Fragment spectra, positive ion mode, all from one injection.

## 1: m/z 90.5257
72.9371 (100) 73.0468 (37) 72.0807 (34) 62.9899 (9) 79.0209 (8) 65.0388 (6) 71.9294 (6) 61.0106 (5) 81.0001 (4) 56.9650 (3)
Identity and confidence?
No confident match or formula. Retention 4.2 min.

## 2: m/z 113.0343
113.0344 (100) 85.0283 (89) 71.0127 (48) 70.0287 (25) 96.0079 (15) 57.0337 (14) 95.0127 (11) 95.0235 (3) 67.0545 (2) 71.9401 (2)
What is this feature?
Likely formula C4H4N2O2 ([M+H]+, ion C4H5N2O2+). Retention 4.2 min.
Peak assignments: 57.0337 C3H5O+; 70.0287 C3H4NO+; 71.0127 C3H3O2+; 96.0079 C4H2NO2+; 113.0344 precursor
Chance of each structure for C4H4N2O2 [M+H]+: Uracil, O=c1cc[nH]c(=O)[nH]1: 0.30; N=c1cc[nH]c(=O)o1 (in silico): 0.04; something else: 0.66

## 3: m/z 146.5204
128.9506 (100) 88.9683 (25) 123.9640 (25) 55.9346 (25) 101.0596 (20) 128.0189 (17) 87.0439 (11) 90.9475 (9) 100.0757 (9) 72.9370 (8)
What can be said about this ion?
Unassigned. Retention 4.3 min.

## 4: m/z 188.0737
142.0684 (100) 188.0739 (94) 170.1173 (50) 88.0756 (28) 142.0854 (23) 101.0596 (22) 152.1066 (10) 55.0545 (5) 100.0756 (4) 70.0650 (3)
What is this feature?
Tentative composition C8H14NO2S+. Likely class: Carboxylic acids and derivatives. Retention 4.3 min.
Peak assignments: 55.0545 C4H7+; 88.0756 C4H10NO+; 100.0756 C5H10NO+; 101.0596 C5H9O2+; 142.0684 C7H12NS+; 142.0854 C7H12NO2+; 188.0739 precursor

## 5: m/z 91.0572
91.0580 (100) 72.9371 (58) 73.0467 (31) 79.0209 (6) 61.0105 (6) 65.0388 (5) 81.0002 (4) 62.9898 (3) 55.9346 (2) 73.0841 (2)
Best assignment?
Losses from the precursor: H2O to 73.0467. Retention 4.3 min.

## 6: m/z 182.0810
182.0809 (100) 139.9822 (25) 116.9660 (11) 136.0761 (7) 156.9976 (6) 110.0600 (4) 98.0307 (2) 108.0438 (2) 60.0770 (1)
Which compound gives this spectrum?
Composition C9H12NO3+; not identified further. This scan alone may not settle the call. Retention 4.3 min.

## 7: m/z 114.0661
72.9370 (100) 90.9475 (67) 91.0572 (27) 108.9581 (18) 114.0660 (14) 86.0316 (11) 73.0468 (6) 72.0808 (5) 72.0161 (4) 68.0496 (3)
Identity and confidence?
Composition C4H8N3O+; not identified further. This scan alone may not settle the call. Some main peaks are unassigned, so the spectrum may be mixed. Retention 4.3 min.

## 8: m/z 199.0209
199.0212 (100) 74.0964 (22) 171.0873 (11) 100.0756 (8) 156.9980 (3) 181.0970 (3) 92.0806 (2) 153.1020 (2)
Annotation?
Composition C6H8NaO6+; not identified further. Another ion of the same compound would help confirm this. Retention 4.3 min.

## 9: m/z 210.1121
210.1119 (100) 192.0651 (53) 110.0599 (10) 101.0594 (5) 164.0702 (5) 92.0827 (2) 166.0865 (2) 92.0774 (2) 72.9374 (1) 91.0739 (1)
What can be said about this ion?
Tentative composition C11H16NO3+. Retention 4.3 min.

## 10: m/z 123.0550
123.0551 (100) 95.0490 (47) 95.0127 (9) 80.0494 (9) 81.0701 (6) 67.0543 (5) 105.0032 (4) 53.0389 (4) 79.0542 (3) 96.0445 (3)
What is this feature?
Composition C6H7N2O+; not identified further. Retention 4.3 min.

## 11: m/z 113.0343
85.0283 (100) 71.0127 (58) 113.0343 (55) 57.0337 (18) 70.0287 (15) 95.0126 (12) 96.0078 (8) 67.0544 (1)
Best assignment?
Likely formula C4H4N2O2 ([M+H]+, ion C4H5N2O2+). Retention 4.4 min.

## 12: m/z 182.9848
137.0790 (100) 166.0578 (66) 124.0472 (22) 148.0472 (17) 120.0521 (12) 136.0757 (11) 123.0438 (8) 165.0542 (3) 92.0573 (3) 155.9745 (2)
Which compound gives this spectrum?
No annotation. Retention 4.4 min.

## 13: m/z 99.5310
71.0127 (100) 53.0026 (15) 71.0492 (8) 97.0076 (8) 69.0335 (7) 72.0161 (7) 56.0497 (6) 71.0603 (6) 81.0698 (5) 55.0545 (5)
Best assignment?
Unassigned. Retention 4.4 min.

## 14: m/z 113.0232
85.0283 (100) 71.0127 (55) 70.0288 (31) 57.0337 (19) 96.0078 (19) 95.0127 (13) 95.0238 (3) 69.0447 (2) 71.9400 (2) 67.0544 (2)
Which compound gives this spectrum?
Composition C5H5O3+; not identified further. This scan alone may not settle the call. Retention 4.4 min.
Peak assignments: 57.0337 C3H5O+; 71.0127 C3H3O2+; 85.0283 C4H5O2+; 95.0127 C5H3O2+
Chance of each structure for C5H4O3 [M+H]+: 1,4-dioxepin-5-one, O=C1C=COC=CO1: 0.35; pent-1-ene-1,3,4-trione, CC(=O)C(=O)C=C=O: 0.04; 5-methylideneoxolane-2,4-dione, C=C1OC(=O)CC1=O: 0.04; something else: 0.57

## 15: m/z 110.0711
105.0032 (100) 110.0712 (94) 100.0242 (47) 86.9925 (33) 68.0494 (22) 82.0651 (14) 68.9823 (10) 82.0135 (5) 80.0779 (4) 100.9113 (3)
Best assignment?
Likely formula C5H7N3 ([M+H]+, ion C5H8N3+). Retention 4.4 min.

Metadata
Species: Homo sapiens
Sample: extract: lyophilized; treatment: vegan diet; material: stool; method: LC-MS/MS positive, data-dependent MS2 setting IE2
Data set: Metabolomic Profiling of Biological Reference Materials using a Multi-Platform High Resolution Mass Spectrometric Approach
